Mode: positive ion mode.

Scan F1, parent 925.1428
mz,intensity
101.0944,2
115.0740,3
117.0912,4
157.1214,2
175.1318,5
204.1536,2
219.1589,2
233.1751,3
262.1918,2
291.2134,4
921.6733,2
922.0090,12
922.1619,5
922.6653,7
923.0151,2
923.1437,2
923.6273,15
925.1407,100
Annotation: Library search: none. Formula: undetermined. Fragments with one fitting formula: 117.0912 C6H13O2+. Observed at 8.9 min.
